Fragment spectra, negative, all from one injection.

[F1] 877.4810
877.4808	999	precursor
197.1185	966	C11H17O3-
255.2332	490	C16H31O2-
71.0138	156	C3H3O2-
89.0244	144	C3H5O3-
101.0244	116	C4H5O3-
179.1075	62	C11H15O2-
241.1085	61	C12H17O5-
113.0246	52	C5H5O3-
221.0663	50	C8H13O7-
87.0089	38
119.0350	32
161.0967	31
85.0296	30
69.0346	29
397.1347	27
125.0245	26
97.0294	25
Best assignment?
Best ion formula, uncertain: C43H73O18-. CE 27.5.

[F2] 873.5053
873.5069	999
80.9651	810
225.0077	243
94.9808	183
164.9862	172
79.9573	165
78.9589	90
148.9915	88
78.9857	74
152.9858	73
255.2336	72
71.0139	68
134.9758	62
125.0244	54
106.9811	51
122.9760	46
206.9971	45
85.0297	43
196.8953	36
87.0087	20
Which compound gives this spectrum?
Fragments with one fitting formula: 125.0244 C6H5O3-, 85.0297 C4H5O2-, 71.0139 C3H3O2-. Formula: undetermined. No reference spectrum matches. CE 27.5.

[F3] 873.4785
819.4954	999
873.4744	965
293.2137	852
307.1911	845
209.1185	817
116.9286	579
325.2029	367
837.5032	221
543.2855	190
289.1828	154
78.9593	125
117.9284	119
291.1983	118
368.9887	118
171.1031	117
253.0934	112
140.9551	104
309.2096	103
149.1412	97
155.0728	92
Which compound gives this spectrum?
Losses from the precursor: HCl to 837.5032. Fragments with one fitting formula: 171.1031 C9H15O3-, 149.1412 C5H17N4O-. Formula: undetermined. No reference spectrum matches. CE 27.5.

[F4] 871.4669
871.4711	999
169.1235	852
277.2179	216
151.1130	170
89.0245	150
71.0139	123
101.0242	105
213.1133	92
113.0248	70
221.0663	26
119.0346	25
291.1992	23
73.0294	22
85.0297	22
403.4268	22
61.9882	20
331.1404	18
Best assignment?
Fragments with one fitting formula: 169.1235 C10H17O2-, 151.1130 C10H15O-, 113.0248 C5H5O3-, 101.0242 C4H5O3-, 89.0245 C3H5O3-, 71.0139 C3H3O2-. Often a marker: 89.0245 (lactate); isomers are possible. Formula: undetermined. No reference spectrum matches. CE 27.5.

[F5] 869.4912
307.1921	999	C18H27O4-
209.1186	986	C12H17O3-
171.1028	363	C9H15O3-
325.2021	348	C18H29O5-
543.2820	285	C27H43O11-
153.0921	233	C9H13O2-
289.1810	226	C18H25O3-
197.1189	171	C11H17O3-
185.1179	149	C10H17O3-
833.4756	118
71.0139	102	C3H3O2-
127.0767	93	C7H11O2-
245.1919	92	C17H25O-
253.0935	89	C9H17O8-
163.1130	86	C11H15O-
851.4799	86	C45H71O15- loss of H2O
89.0245	79	C3H5O3-
125.0972	70	C8H13O-
561.2892	65
101.0246	61	C4H5O3-
191.1078	59	C12H15O2-
782.4058	56
83.0504	55	C5H7O-
165.1286	53	C11H17O-
155.1082	51	C9H15O2-
113.0247	49	C5H5O3-
135.0817	32
178.1000	27
Which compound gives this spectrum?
Best ion formula, uncertain: C45H73O16-. CE 27.5.

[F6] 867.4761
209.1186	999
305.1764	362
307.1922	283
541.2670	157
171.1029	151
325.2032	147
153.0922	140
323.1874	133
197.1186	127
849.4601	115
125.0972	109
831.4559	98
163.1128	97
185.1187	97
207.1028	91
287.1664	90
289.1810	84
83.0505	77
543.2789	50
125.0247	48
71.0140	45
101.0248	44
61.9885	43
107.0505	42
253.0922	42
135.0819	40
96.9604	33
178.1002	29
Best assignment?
Fragments with one fitting formula: 171.1029 C9H15O3-, 163.1128 C11H15O-, 153.0922 C9H13O2-, 125.0972 C8H13O-, 83.0505 C5H7O-. Formula: undetermined. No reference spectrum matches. CE 27.5.

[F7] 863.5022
209.1187	999	C12H17O3-
255.2332	601	C16H31O2-
397.1359	332	C15H25O12-
71.0138	171	C3H3O2-
89.0244	146	C3H5O3-
291.1971	131	C18H27O3-
101.0244	130	C4H5O3-
227.1295	95	C12H19O4-
415.1460	80	C15H27O13-
379.1253	74	C15H23O11-
125.0244	54	C6H5O3-
235.0820	54	C9H15O7-
165.1286	52	C11H17O-
83.0503	51	C5H7O-
293.2134	50	C18H29O3-
113.0242	47	C5H5O3-
80.9652	45
163.1135	43	C11H15O-
119.0348	29
85.0298	25
87.0088	22
179.0567	21
253.0930	21
141.0168	20
397.0882	20
Identity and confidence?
Best ion formula, uncertain: C43H75O17-. CE 27.5.

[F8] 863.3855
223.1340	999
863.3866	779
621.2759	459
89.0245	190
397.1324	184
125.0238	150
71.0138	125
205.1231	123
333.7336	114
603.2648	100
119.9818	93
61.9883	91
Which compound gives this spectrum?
Fragments with one fitting formula: 89.0245 C3H5O3-, 71.0138 C3H3O2-. Often a marker: 89.0245 (lactate); isomers are possible. Formula: undetermined. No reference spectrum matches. CE 27.5.

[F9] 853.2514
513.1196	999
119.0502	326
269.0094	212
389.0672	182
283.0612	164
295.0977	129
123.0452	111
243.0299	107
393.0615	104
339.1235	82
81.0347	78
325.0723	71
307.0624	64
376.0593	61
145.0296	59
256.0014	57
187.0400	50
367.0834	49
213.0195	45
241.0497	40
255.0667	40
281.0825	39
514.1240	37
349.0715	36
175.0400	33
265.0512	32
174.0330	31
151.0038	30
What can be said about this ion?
Fragments with one fitting formula: 123.0452 C7H7O2-, 81.0347 C5H5O-. Formula: undetermined. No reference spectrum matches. CE 27.5.

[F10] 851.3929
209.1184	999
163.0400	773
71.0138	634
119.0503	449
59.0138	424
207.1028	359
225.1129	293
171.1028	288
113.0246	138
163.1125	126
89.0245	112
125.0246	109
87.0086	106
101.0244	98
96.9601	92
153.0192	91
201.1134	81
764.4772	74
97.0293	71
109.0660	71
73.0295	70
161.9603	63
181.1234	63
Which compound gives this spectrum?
Fragments with one fitting formula: 171.1028 C9H15O3-, 125.0246 C6H5O3-, 113.0246 C5H5O3-, 109.0660 C7H9O-, 101.0244 C4H5O3-, 97.0293 C5H5O2-, 89.0245 C3H5O3-, 87.0086 C3H3O3-, 73.0295 C3H5O2-, 71.0138 C3H3O2-, 59.0138 C2H3O2-. Formula: undetermined. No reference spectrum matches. CE 27.5.

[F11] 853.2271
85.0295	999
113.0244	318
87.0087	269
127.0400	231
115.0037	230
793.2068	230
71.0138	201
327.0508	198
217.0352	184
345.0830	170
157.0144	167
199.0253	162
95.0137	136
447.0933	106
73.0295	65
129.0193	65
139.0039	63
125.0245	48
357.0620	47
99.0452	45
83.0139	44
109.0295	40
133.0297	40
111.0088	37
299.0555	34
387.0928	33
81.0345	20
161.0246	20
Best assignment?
Losses from the precursor: C2H4O2 to 793.2068. Fragments with one fitting formula: 157.0144 C6H5O5-, 129.0193 C5H5O4-, 127.0400 C6H7O3-, 115.0037 C4H3O4-, 113.0244 C5H5O3-, 95.0137 C5H3O2-, 87.0087 C3H3O3-, 85.0295 C4H5O2-, 73.0295 C3H5O2-, 71.0138 C3H3O2-. Often a marker: 113.0244 (hexuronic acid or hexose fragment); isomers are possible. Formula: undetermined. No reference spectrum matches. CE 27.5.

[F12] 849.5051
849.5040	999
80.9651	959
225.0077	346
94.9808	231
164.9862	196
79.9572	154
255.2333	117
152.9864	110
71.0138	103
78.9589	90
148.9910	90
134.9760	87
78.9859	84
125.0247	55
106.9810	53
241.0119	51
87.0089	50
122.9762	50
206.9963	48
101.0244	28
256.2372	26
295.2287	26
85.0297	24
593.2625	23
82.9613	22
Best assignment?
Fragments with one fitting formula: 125.0247 C6H5O3-, 87.0089 C3H3O3-, 71.0138 C3H3O2-. Formula: undetermined. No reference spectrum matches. CE 27.5.

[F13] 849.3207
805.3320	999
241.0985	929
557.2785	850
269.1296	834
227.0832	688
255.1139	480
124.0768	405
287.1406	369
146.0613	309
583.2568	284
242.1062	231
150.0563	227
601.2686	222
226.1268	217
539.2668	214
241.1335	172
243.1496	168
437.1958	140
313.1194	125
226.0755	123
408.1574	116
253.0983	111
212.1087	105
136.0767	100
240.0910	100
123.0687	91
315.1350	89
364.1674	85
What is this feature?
Losses from the precursor: CO2 to 805.3320. Fragments with one fitting formula: 136.0767 C8H10NO-, 124.0768 C7H10NO-. Formula: undetermined. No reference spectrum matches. CE 27.5.

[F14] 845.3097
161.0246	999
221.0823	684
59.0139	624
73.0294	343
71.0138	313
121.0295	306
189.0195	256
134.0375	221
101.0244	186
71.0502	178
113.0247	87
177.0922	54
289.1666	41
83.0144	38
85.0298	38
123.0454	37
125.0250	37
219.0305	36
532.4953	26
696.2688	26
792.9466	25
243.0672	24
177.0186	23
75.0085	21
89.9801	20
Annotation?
Fragments with one fitting formula: 113.0247 C5H5O3-, 101.0244 C4H5O3-, 73.0294 C3H5O2-, 71.0502 C4H7O-, 71.0138 C3H3O2-, 59.0139 C2H3O2-. Formula: undetermined. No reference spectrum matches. CE 27.5.

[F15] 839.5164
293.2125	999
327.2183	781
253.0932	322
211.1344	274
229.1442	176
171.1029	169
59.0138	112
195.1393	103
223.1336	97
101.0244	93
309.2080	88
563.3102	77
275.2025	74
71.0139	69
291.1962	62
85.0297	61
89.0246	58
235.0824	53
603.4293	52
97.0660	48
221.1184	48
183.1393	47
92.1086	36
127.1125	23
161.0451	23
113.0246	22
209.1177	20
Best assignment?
Fragments with one fitting formula: 171.1029 C9H15O3-, 101.0244 C4H5O3-, 89.0246 C3H5O3-, 85.0297 C4H5O2-, 71.0139 C3H3O2-, 59.0138 C2H3O2-. Formula: undetermined. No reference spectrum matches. CE 27.5.

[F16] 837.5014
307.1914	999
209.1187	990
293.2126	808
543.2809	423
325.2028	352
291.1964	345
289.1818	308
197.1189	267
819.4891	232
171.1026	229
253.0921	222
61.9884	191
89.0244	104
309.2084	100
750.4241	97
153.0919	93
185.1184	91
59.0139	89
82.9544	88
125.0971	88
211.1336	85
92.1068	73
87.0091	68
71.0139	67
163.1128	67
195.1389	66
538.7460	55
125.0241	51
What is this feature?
Fragments with one fitting formula: 171.1026 C9H15O3-, 163.1128 C11H15O-, 125.0971 C8H13O-, 125.0241 C6H5O3-, 89.0244 C3H5O3-, 87.0091 C3H3O3-, 71.0139 C3H3O2-, 59.0139 C2H3O2-. Formula: undetermined. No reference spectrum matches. CE 27.5.

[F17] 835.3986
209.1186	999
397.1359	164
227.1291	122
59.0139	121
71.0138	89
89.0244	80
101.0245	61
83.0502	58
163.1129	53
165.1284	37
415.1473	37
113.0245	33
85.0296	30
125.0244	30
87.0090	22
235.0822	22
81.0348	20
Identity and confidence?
Fragments with one fitting formula: 163.1129 C11H15O-, 101.0245 C4H5O3-, 89.0244 C3H5O3-, 83.0502 C5H7O-, 71.0138 C3H3O2-, 59.0139 C2H3O2-. Formula: undetermined. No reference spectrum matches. CE 27.5.

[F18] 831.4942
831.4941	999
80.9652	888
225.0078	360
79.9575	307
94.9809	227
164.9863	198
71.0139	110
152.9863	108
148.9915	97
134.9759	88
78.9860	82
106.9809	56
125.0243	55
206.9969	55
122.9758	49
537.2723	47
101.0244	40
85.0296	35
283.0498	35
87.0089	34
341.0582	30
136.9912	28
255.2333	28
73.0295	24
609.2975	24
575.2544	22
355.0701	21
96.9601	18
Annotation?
Fragments with one fitting formula: 125.0243 C6H5O3-, 71.0139 C3H3O2-. Formula: undetermined. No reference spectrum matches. CE 27.5.

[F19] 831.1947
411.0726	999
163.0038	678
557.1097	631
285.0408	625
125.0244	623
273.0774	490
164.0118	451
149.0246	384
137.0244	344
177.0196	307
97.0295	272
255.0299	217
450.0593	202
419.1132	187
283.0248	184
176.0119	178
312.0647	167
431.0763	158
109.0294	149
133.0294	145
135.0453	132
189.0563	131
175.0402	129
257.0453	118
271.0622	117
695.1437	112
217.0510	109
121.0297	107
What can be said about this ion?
Fragments with one fitting formula: 125.0244 C6H5O3-, 109.0294 C6H5O2-, 97.0295 C5H5O2-. Formula: undetermined. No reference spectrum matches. CE 27.5.

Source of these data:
Source given for the study: Alsophila spinulosa
MS platform: Q Exactive
Title: Reference metabolome of Alsophila spinulosa, several tissues, redundant spectra removed
